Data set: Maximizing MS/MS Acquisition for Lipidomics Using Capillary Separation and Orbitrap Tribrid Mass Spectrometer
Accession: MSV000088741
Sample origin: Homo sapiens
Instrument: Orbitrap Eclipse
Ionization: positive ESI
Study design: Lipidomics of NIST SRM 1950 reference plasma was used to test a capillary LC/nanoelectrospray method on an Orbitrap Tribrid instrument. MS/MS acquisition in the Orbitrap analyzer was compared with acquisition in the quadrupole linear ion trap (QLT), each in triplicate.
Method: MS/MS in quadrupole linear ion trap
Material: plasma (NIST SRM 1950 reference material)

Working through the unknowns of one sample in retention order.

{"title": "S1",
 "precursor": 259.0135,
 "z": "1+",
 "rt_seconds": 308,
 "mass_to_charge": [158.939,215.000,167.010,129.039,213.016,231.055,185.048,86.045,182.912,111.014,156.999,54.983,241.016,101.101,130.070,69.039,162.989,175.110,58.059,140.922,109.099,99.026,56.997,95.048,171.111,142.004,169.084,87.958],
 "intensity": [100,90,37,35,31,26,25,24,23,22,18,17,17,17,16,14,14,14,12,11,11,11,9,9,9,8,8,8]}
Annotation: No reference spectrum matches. Formula: undetermined.

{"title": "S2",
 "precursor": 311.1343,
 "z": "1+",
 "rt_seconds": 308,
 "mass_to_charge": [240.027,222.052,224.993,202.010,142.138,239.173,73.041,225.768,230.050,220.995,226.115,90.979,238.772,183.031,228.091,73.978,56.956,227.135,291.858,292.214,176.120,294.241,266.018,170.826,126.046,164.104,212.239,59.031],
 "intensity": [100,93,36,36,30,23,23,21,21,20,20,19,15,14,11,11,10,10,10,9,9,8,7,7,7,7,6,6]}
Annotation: Likely siloxane background ion. A better scan would help confirm this.

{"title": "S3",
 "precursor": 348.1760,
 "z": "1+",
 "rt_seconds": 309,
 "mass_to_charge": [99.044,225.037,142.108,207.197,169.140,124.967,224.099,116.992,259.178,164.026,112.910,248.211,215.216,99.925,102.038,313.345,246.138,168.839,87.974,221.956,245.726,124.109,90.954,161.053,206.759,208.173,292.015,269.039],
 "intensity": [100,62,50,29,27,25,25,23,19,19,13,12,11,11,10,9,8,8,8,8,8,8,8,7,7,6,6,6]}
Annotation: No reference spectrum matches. Formula: undetermined.

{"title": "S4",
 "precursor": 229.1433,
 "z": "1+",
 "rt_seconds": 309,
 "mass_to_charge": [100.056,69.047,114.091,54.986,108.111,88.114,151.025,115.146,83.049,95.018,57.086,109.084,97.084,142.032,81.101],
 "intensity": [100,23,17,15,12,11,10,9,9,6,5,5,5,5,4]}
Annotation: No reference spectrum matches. Formula: undetermined.

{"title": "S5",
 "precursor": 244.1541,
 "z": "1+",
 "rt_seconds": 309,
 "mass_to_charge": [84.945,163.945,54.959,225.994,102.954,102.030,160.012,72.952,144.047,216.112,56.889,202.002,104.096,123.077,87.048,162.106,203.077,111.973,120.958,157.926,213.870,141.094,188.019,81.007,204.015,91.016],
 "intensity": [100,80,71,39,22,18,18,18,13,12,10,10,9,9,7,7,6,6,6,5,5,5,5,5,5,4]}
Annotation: Ion formula probably C12H22NO4+. A better scan would help confirm this. Much of the strong signal is not assigned to this ion.

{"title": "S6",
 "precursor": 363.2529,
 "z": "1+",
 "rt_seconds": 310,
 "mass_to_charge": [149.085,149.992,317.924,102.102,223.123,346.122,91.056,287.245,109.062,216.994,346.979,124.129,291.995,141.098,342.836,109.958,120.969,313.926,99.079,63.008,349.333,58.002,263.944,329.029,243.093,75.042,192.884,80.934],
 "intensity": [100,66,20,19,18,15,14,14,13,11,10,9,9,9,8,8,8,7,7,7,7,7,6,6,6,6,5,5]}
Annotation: Ion formula probably C22H35O4+. Much of the strong signal is not assigned to this ion.

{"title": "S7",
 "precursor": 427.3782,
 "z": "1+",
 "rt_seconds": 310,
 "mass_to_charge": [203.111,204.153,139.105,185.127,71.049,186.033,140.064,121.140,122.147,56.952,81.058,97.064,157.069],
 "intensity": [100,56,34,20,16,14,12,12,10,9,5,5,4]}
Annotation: Composition C26H51O4+; not identified further. A better scan would help confirm this. Much of the strong signal is not assigned to this ion.

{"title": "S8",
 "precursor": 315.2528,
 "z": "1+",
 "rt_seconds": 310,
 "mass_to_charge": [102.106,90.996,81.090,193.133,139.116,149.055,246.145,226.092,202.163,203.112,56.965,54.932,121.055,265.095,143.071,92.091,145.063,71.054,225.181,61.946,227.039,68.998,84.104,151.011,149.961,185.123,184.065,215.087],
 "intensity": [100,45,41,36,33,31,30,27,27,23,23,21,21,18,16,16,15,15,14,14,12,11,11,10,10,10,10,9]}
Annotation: Ion formula probably C18H35O4+. A better scan would help confirm this. Much of the strong signal is not assigned to this ion.

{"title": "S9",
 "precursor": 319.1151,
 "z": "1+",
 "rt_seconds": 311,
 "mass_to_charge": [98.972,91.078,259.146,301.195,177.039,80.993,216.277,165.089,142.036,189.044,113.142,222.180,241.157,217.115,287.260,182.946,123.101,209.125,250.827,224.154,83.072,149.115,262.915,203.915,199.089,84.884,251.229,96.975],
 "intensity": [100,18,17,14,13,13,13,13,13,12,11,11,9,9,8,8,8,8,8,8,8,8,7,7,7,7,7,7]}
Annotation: Ion formula probably C15H20NaO6+. Much of the strong signal is not assigned to this ion.

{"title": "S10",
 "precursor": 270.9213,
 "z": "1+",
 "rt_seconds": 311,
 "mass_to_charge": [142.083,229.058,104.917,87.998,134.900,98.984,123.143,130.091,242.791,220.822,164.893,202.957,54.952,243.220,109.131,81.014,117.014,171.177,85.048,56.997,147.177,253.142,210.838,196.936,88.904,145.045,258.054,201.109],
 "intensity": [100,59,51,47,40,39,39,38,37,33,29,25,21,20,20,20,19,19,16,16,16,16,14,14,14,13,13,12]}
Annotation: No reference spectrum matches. Formula: undetermined.

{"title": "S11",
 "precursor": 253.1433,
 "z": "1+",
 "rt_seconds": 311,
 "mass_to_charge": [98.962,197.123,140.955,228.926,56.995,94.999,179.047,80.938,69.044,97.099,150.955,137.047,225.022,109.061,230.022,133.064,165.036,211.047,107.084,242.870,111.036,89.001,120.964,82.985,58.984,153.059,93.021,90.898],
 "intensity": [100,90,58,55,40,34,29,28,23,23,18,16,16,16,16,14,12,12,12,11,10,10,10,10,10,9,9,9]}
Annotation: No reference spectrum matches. Formula: undetermined. Losses from the precursor: C6H10O4 to 107.084.

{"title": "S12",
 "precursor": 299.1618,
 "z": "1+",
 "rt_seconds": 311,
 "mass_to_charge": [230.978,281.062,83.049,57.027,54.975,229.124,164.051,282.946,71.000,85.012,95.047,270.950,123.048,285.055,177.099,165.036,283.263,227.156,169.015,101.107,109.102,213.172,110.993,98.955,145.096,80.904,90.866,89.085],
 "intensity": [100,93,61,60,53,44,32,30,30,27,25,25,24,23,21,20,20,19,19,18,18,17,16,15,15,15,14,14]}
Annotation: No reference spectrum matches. Formula: undetermined.

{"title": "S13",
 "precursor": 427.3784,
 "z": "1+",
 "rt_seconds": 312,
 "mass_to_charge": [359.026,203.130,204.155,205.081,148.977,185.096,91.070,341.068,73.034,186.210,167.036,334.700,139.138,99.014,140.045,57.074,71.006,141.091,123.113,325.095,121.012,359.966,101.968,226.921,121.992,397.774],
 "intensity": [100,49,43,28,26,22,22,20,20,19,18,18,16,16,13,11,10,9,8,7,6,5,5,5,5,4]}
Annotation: Composition C26H51O4+; not identified further. A better scan would help confirm this. Much of the strong signal is not assigned to this ion.

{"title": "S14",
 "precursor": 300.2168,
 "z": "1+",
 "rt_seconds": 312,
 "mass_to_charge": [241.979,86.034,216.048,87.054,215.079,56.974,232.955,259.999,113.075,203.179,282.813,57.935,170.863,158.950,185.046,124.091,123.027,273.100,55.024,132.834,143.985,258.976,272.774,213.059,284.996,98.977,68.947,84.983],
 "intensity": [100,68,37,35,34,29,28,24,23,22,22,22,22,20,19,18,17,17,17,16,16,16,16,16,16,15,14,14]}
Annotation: Ion formula probably C16H30NO4+. A better scan would help confirm this. Much of the strong signal is not assigned to this ion.

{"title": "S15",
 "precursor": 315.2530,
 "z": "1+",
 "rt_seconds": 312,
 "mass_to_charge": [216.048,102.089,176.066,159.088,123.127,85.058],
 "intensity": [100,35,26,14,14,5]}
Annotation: Ion formula probably C18H35O4+. A better scan would help confirm this. Much of the strong signal is not assigned to this ion.

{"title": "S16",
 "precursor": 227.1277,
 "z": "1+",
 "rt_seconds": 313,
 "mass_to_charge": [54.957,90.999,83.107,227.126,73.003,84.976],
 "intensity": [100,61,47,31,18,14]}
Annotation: Composition C12H19O4+; not identified further. A better scan would help confirm this. Much of the strong signal is not assigned to this ion.

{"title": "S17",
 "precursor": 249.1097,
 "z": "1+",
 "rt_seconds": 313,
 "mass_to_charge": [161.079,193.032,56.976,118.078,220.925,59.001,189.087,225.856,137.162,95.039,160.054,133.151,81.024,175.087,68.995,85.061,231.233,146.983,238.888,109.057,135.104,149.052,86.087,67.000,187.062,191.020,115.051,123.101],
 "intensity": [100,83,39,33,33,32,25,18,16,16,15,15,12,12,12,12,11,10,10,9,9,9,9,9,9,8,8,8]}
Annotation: Ion formula probably C12H18NaO4+. Another ion of the same compound would help confirm this.

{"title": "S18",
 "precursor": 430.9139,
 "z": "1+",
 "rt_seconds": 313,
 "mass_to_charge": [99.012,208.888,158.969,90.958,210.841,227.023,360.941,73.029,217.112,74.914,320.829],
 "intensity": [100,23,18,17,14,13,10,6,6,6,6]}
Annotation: Likely inorganic or metal-containing ion. A better scan would help confirm this.

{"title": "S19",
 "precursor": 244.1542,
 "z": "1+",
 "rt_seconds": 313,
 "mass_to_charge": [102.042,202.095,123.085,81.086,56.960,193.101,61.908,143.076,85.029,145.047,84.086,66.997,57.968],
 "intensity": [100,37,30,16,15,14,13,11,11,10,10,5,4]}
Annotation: Ion formula probably C12H22NO4+. Much of the strong signal is not assigned to this ion.
